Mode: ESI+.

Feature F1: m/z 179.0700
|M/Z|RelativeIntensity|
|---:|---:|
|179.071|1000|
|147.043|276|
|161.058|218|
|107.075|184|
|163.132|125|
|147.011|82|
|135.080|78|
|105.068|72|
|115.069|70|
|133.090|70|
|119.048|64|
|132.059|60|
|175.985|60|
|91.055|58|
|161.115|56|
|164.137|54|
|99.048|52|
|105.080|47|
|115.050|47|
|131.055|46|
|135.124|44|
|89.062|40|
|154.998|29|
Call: Ion C10H11O3+, likely [M+H]+ of C10H10O3; structure open. tR 3.0 min.

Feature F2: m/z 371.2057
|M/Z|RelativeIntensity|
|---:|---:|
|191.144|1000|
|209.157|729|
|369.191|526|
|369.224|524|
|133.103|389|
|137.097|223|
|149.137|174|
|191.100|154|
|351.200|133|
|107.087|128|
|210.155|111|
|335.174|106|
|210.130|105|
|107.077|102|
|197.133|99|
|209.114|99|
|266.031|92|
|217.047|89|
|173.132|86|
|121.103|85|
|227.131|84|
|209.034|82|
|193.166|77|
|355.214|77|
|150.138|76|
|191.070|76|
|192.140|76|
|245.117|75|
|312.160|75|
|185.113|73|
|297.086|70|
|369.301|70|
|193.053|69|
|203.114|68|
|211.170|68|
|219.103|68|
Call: Ion formula C19H31O7+; adduct and structure open. Some main peaks are unassigned, so the spectrum may be mixed. tR 3.0 min.

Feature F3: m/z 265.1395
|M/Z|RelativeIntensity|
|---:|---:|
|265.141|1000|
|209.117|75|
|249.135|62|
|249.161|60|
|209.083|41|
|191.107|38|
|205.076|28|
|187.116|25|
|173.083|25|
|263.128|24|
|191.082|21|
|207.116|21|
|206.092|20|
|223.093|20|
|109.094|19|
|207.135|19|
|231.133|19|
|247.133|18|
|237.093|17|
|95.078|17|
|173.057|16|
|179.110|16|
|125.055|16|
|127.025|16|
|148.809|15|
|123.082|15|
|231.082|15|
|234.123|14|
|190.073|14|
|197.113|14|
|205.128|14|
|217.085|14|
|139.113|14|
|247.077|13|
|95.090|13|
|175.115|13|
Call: Ion formula probably C15H21O4+. This scan alone may not settle the call. tR 3.1 min.

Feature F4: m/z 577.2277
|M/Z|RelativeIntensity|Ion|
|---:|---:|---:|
|577.224|1000|precursor|
|337.104|291|C18H18NaO5+|
|365.134|230|C20H22NaO5+|
|265.138|109||
|267.158|108||
|261.110|79||
|233.079|50||
|338.108|42||
|307.156|40|C17H23O5+|
|366.139|32||
|365.066|29|C11H18NaO12+|
|309.144|27|C18H22NaO3+|
|263.128|26||
|265.105|26||
|291.124|24|C16H19O5+|
|251.129|22|C14H19O4+|
|262.121|22||
|293.131|21||
|445.173|20||
|167.076|20||
|366.091|19||
|337.024|19||
|575.194|19||
|323.137|17|C13H23O9+|
|575.233|15||
|132.103|14||
|169.062|14|C10H10NaO+|
|234.077|14||
|541.205|14||
|458.185|13||
|197.074|13||
|284.817|13||
|338.060|13||
|235.131|12||
|237.106|12||
|269.126|12|C10H21O8+|
Call: Ion C27H38NaO12+, likely [M+Na]+ of C27H38O12; structure open. This ion alone may not settle the call. tR 3.0 min.

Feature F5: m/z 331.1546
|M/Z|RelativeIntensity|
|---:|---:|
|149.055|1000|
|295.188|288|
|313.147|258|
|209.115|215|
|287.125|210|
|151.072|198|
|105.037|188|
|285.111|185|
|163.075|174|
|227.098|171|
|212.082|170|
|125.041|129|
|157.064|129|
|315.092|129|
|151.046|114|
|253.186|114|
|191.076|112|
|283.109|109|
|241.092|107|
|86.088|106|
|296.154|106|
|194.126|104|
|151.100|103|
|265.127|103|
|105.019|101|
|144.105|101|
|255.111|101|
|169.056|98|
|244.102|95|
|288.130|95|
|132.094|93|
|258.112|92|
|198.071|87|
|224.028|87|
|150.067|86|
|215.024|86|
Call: Ion formula C19H23O5+; adduct and structure open. This scan alone may not settle the call. Some main peaks are unassigned, so the spectrum may be mixed. tR 2.9 min.

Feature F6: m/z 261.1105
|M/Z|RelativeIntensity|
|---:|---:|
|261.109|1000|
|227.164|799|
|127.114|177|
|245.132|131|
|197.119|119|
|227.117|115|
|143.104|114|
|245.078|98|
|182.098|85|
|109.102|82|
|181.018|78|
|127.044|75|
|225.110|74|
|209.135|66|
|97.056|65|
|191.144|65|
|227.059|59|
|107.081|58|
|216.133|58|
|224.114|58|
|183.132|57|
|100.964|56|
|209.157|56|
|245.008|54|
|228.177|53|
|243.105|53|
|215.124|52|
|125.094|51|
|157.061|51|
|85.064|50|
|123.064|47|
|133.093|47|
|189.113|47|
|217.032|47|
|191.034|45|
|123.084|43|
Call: Ion formula probably C13H18NaO4+. This ion alone may not settle the call. Some main peaks are unassigned, so the spectrum may be mixed. tR 2.9 min.

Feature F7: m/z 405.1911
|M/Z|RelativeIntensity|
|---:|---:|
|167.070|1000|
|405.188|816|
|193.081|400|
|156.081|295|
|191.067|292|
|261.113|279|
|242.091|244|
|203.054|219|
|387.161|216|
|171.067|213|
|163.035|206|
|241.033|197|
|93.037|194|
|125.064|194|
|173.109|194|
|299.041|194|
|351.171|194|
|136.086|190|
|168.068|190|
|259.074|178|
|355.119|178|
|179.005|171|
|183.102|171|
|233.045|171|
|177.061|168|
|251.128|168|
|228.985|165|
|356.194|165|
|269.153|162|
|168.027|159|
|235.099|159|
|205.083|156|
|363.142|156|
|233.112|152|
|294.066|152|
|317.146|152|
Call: Ion formula probably C22H29O7+. This scan alone may not settle the call. Some main peaks are unassigned, so the spectrum may be mixed. tR 3.0 min.

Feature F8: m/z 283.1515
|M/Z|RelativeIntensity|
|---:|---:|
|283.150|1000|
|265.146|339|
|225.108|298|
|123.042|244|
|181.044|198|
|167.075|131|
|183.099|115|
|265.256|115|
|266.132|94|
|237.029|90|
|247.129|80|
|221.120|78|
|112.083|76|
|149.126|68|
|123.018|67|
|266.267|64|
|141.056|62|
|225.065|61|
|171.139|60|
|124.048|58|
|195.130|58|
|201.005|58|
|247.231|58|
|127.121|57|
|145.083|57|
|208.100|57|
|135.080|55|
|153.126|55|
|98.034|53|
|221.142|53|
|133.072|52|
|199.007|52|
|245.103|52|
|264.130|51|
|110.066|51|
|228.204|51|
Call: Precursor loses 2 H2O to 247.129. Formula: undetermined. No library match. tR 2.9 min.

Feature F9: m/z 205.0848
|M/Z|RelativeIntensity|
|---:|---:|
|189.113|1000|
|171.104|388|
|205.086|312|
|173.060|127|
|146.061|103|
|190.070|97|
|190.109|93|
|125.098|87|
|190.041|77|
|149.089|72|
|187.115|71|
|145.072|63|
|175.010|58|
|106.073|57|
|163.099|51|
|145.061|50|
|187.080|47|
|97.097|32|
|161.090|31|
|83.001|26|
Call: Ion formula C12H13O3+; adduct and structure open. This scan alone may not settle the call. Some main peaks are unassigned, so the spectrum may be mixed. tR 3.1 min.

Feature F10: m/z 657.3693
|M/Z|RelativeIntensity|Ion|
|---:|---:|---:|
|657.367|1000|precursor|
|133.078|51||
|353.203|42||
|369.212|38|C16H33O9+|
|340.205|32||
|339.087|29||
|355.235|29|C16H35O8+|
|395.227|29|C18H35O9+|
|341.187|29||
|532.250|28||
|353.180|28|C15H29O9+|
|341.132|28||
|337.152|27|C14H25O9+|
|341.167|27||
|423.180|25|C16H32NaO11+|
|513.125|25||
|181.050|24|C9H9O4+|
|244.023|24||
|525.292|24|C22H46NaO12+|
|394.132|23||
|425.154|23|C13H29O15+|
|337.100|22||
|285.140|22||
|393.159|22|C13H29O13+|
|419.134|22||
|269.138|21||
|351.170|21||
|419.172|21|C15H31O13+|
|582.200|21||
|331.153|21||
|446.994|21||
|449.182|21|C16H33O14+|
|366.141|20||
|385.163|20||
|339.119|20||
|382.198|20||
Call: Ion formula probably C28H58NaO15+. This ion alone may not settle the call. tR 3.0 min.

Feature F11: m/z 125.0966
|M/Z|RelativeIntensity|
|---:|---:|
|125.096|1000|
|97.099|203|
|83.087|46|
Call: Ion formula C8H13O+; adduct and structure open. This scan alone may not settle the call. tR 3.1 min.

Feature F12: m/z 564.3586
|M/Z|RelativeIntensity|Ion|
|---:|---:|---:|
|564.357|1000|precursor|
|547.335|984|C24H51O13+|
|337.106|475||
|133.086|333|C6H13O3+|
|548.328|308|C23H50NO13+|
|338.111|167||
|177.115|150||
|251.120|127||
|365.139|121||
|325.202|108||
|221.142|103||
|265.145|101|C15H21O4+|
|323.149|98||
|335.116|97|C10H23O12+|
|261.116|88||
|321.089|81||
|351.176|81||
|307.150|79||
|195.127|77||
|305.133|73||
|437.182|71||
|178.117|69||
|271.100|67|C9H19O9+|
|177.062|65||
|163.083|61||
|265.165|61|C12H25O6+|
|293.118|59||
|548.218|59||
|269.086|56|C9H17O9+|
|309.176|56||
|200.047|56||
|279.095|56||
|325.165|56||
|250.104|53||
|185.118|52|C10H17O3+|
|87.045|51|C4H7O2+|
Call: Ion formula probably C24H54NO13+. This scan alone may not settle the call. tR 2.9 min.

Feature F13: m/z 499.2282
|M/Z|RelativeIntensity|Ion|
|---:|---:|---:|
|337.105|1000|C18H18NaO5+|
|338.111|288||
|267.157|166||
|181.047|106|C7H10NaO4+|
|185.105|50||
|496.270|43||
|428.123|30||
|199.058|29||
|261.078|27||
|197.115|26||
|338.047|26||
|337.002|26||
|337.170|26||
|97.067|24||
|221.033|24||
|178.067|23||
|309.068|23||
|169.090|22||
|252.167|22||
|270.145|22||
|191.019|22||
|233.070|22||
|181.026|21||
|325.081|20||
|343.112|20||
|497.189|20||
|151.921|19||
|227.076|19||
|385.174|19||
|335.143|18||
|427.103|18||
|225.108|18||
|308.013|18||
|257.204|17||
|304.997|17||
|304.072|17||
Call: Ion formula probably C26H36NaO8+. This ion alone may not settle the call. tR 2.9 min.

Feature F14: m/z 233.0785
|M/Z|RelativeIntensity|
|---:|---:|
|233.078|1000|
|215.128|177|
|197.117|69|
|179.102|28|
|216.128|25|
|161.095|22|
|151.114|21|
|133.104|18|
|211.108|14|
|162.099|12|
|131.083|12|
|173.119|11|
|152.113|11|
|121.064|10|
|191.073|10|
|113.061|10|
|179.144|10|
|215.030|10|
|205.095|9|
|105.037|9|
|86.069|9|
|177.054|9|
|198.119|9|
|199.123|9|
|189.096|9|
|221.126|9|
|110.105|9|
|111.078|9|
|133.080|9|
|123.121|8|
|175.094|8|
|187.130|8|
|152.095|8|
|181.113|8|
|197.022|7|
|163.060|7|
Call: Ion formula probably C11H14NaO4+. This ion alone may not settle the call. tR 3.0 min.

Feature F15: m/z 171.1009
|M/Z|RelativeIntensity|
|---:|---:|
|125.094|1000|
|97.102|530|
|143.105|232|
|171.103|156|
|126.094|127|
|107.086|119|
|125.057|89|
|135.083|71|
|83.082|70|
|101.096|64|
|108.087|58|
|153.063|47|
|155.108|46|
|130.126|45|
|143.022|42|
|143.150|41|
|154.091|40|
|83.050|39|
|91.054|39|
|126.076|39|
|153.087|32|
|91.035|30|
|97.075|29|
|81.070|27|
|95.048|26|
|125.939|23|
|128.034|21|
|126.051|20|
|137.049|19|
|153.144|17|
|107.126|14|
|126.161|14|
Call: Ion formula C9H15O3+; adduct and structure open. This scan alone may not settle the call. tR 3.1 min.

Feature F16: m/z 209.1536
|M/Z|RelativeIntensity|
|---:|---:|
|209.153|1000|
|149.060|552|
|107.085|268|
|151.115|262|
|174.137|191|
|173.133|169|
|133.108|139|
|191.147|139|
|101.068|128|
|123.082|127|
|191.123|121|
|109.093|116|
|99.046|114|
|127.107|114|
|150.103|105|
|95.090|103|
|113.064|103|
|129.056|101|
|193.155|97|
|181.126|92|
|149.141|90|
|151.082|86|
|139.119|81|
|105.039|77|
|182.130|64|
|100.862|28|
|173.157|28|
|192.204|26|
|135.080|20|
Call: Ion formula probably C13H21O2+. tR 3.0 min.

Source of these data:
Sample origin: Homo sapiens
MS platform: maXis
Treatment: decomposition of donor body outdoors
Clinical group: deceased
Method: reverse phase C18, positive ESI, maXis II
Extract: 80% methanol
Material: skin swab
Study: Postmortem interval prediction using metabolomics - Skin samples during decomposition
